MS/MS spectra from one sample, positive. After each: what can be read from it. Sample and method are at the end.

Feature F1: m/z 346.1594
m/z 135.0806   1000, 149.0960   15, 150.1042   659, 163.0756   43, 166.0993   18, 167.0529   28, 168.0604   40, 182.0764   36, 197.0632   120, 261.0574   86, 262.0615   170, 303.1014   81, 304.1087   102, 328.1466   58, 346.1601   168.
Tentative formulas, best first: C18H24N3O2S+, score 0.26. RT 5.6 min.

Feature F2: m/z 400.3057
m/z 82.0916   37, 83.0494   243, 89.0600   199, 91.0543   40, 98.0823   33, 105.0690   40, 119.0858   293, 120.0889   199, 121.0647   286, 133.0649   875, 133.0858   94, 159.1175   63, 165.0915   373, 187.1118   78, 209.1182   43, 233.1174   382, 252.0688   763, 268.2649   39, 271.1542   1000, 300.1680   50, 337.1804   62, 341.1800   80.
[M+NH4]+ of C22H38O5; best candidate, uncertain: Triton X-45(n=4), CC(C)(C)CC(C)(C)c1ccc(OCCOCCOCCOCCO)cc1. Class: Benzene and substituted derivatives. RT 5.3 min.
Assigned peaks: 83.0494 = C5H7O+; 119.0858 = C9H11+; 121.0647 = C8H9O+; 133.0649 = C9H9O+; 159.1175 = C12H15+; 165.0915 = C10H13O2+; 187.1118 = C13H15O+; 209.1182 = C12H17O3+; 271.1542 = C14H23O5+
Structure candidates for C22H38O5 [M+NH4]+, most likely first: Triton X-45(n=4), CC(C)(C)CC(C)(C)c1ccc(OCCOCCOCCOCCO)cc1 (0.52); none of these (0.48)

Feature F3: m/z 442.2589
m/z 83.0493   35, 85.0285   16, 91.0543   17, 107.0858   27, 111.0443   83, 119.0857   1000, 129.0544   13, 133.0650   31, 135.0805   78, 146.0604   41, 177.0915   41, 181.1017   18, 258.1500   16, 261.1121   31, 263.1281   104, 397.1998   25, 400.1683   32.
Ion formula probably C26H36NO5+. This ion alone may not settle the call. RT 5.3 min.
Assigned peaks: 111.0443 = C6H7O2+; 119.0857 = C9H11+; 135.0805 = C9H11O+; 146.0604 = C9H8NO+; 177.0915 = C11H13O2+; 263.1281 = C15H19O4+

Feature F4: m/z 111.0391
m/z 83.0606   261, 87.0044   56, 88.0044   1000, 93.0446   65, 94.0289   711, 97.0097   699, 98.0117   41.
Not annotated. RT 5.4 min.

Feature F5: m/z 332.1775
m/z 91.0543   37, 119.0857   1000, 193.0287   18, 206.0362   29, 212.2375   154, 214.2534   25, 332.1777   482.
By mass alone: 119.0857 C9H11+. Tentative formulas, best first: C20H27ClNO+, score 0.14. RT 5.5 min.

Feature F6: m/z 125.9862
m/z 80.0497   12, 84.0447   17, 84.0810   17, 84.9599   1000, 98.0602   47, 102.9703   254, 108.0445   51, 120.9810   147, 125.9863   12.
Likely calcium adduct ion: CaC3H4NO2+. RT 5.5 min.

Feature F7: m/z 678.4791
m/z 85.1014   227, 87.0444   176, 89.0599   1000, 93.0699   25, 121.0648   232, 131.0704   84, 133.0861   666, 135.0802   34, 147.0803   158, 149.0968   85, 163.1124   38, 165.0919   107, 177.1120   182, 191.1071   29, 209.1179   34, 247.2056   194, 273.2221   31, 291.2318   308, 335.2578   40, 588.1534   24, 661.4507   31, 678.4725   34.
Tentatively CCCCCCCCCc1ccc(OCCOCCOCCOCCOCCOCCOCCOCCOCCOCCO)cc1 or a related isomer (C35H64O11, [M+NH4]+). Class: Phenol ethers. RT 5.6 min.
Assigned peaks: 85.1014 = C6H13+; 87.0444 = C4H7O2+; 89.0599 = C4H9O2+; 121.0648 = C8H9O+; 131.0704 = C6H11O3+; 133.0861 = C6H13O3+; 147.0803 = C10H11O+; 149.0968 = C10H13O+; 165.0919 = C10H13O2+; 177.1120 = C8H17O4+; 247.2056 = C17H27O+; 291.2318 = C19H31O2+; 335.2578 = C21H35O3+; 678.4725 = C35H68NO11+ precursor
Structure candidates for C35H64O11 [M+NH4]+, most likely first: CCCCCCCCCc1ccc(OCCOCCOCCOCCOCCOCCOCCOCCOCCOCCO)cc1 (0.18); CCCCCCC(C)(C)c1ccc(OCCOCCOCCOCCOCCOCCOCCOCCOCCOCCO)cc1 (0.14); CC(C)CC(C)CC(C)c1ccc(OCCOCCOCCOCCOCCOCCOCCOCCOCCOCCO)cc1 (0.06); none of these (0.62)

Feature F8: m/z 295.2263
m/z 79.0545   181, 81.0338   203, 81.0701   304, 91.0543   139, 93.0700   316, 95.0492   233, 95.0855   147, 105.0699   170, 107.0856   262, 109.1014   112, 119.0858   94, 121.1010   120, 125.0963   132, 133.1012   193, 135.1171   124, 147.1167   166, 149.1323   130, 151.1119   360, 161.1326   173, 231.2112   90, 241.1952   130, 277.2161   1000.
A weak lead: FA 18:3;O, C18H30O3, [M+H]+. RT 5.4 min.
Assigned peaks: 79.0545 = C6H7+; 81.0338 = C5H5O+; 81.0701 = C6H9+; 91.0543 = C7H7+; 93.0700 = C7H9+; 95.0492 = C6H7O+; 95.0855 = C7H11+; 105.0699 = C8H9+; 107.0856 = C8H11+; 109.1014 = C8H13+; 119.0858 = C9H11+; 121.1010 = C9H13+; 125.0963 = C8H13O+; 133.1012 = C10H13+; 135.1171 = C10H15+; 147.1167 = C11H15+; 149.1323 = C11H17+; 151.1119 = C10H15O+; 161.1326 = C12H17+; 231.2112 = C17H27+ (loss of CH2O2 + H2O); 241.1952 = C18H25+ (loss of 3 H2O); 277.2161 = C18H29O2+ (loss of H2O)

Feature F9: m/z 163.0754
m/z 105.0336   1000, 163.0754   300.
C10H11O2+; most likely C10H10O2 as [M+H]+. No structure assigned. This scan alone may not settle the call. RT 5.3 min.
Assigned peaks: 105.0336 = C7H5O+ (loss of C3H6O); 163.0754 = C10H11O2+ precursor
Structure candidates for C10H10O2 [M+H]+, most likely first: Allyl benzoate, C=CCOC(=O)c1ccccc1 (0.30); Benzoylacetone, CC(=O)CC(=O)c1ccccc1 (0.21); 1-(7-methoxycyclohepta-1,3,4,6-tetraen-1-yl)ethanone, COC1=CC=C=CC=C1C(C)=O (0.10); none of these (0.39)

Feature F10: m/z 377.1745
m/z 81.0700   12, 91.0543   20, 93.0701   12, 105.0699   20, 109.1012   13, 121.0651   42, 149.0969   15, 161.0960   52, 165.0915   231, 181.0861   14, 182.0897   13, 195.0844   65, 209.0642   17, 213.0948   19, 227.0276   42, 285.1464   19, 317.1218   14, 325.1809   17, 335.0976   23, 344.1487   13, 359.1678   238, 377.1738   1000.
By mass alone: 149.0969 C10H13O+, 109.1012 C8H13+, 105.0699 C8H9+, 93.0701 C7H9+, 91.0543 C7H7+, 81.0700 C6H9+. Tentative formulas, best first: C19H30NaO4S+, score 0.12. RT 5.3 min.

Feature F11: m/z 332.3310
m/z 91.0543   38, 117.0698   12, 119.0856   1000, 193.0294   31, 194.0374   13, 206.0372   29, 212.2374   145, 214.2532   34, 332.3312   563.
[M]+ of C23H42N; probably dodecyl-[(4-ethylphenyl)methyl]-dimethylazanium, CCCCCCCCCCCC[N+](C)(C)Cc1ccc(CC)cc1 or a near isomer. Class: Benzene and substituted derivatives. RT 5.4 min.
Assigned peaks: 119.0856 = C9H11+; 212.2374 = C14H30N+; 332.3312 = C23H42N+ precursor
Structure candidates for C23H42N [M]+, most likely first: dodecyl-[(4-ethylphenyl)methyl]-dimethylazanium, CCCCCCCCCCCC[N+](C)(C)Cc1ccc(CC)cc1 (0.72); none of these (0.28)

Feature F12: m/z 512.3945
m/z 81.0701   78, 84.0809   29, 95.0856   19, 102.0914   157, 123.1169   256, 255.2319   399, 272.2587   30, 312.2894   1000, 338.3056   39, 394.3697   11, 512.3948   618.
C29H54NO6+; most likely C29H53NO6 as [M+H]+. No structure assigned. RT 5.3 min.
Assigned peaks: 81.0701 = C6H9+; 102.0914 = C5H12NO+; 123.1169 = C9H15+; 255.2319 = C16H31O2+; 312.2894 = C19H38NO2+; 512.3948 = C29H54NO6+ precursor
Structure candidates for C29H53NO6 [M+H]+, most likely first: CCCCCCCCCCCCCC(=O)OCCN1C(C)(C)CC(OC(=O)CCC(=O)O)CC1(C)C (in silico) (0.17); none of these (0.83)

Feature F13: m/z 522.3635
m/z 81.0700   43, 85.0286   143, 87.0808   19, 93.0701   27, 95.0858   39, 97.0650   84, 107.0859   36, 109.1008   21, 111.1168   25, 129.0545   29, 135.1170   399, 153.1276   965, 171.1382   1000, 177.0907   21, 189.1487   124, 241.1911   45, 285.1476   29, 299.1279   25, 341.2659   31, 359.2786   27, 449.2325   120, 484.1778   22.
[M+NH4]+ of C26H48O9; probably Rha-C10-C10, CCCCCCCC(CC(=O)O)OC(=O)CC(CCCCCCC)OC1OC(C)C(O)C(O)C1O or a near isomer. Class: Fatty Acyls. RT 5.5 min.
Assigned peaks: 81.0700 = C6H9+; 85.0286 = C4H5O2+; 97.0650 = C6H9O+; 135.1170 = C10H15+; 153.1276 = C10H17O+; 171.1382 = C10H19O2+; 189.1487 = C10H21O3+
Structure candidates for C26H48O9 [M+NH4]+, most likely first: Rha-C10-C10, CCCCCCCC(CC(=O)O)OC(=O)CC(CCCCCCC)OC1OC(C)C(O)C(O)C1O (0.76); none of these (0.24)

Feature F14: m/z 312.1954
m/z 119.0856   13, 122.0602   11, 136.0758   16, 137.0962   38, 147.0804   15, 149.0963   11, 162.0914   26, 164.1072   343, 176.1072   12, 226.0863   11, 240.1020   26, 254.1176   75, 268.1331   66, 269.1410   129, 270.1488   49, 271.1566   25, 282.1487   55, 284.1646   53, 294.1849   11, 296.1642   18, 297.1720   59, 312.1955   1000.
Tentatively CC1=CC(=O)C(C(C)C)=CC1=Nc1cc(C(C)C)c(O)cc1C or a related isomer (C20H25NO2, [M+H]+). RT 5.4 min.
Assigned peaks: 136.0758 = C8H10NO+; 137.0962 = C9H13O+; 147.0804 = C10H11O+; 162.0914 = C10H12NO+; 164.1072 = C10H14NO+; 240.1020 = C15H14NO2+ (loss of C5H12); 254.1176 = C16H16NO2+ (loss of C4H10); 268.1331 = C17H18NO2+ (loss of C3H8); 269.1410 = C17H19NO2+•; 270.1488 = C17H20NO2+ (loss of C3H6); 282.1487 = C18H20NO2+ (loss of C2H6); 284.1646 = C18H22NO2+ (loss of C2H4); 296.1642 = C19H22NO2+ (loss of CH4); 297.1720 = C19H23NO2+•; 312.1955 = C20H26NO2+ precursor
Structure candidates for C20H25NO2 [M+H]+, most likely first: CC1=CC(=O)C(C(C)C)=CC1=Nc1cc(C(C)C)c(O)cc1C (0.41); none of these (0.59)

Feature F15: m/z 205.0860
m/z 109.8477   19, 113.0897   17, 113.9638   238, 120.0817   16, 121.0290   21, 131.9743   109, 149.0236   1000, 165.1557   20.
[M+H-H2O]+ of C12H14O4, probably Monobutyl phthalate, CCCCOC(=O)c1ccccc1C(=O)O. Class: Benzene and substituted derivatives. RT 5.5 min.
Assigned peaks: 149.0236 = C8H5O3+ (piece *C(=O)c1ccccc1C(=O)O)
Structure candidates for C12H14O4 [M+H-H2O]+, most likely first: Monobutyl phthalate, CCCCOC(=O)c1ccccc1C(=O)O (0.72); none of these (0.28)

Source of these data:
Organism: Homo sapiens
Instrument: Q Exactive
This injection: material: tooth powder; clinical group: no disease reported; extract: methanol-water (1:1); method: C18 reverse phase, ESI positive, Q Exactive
Study: phase2 1000 teeth
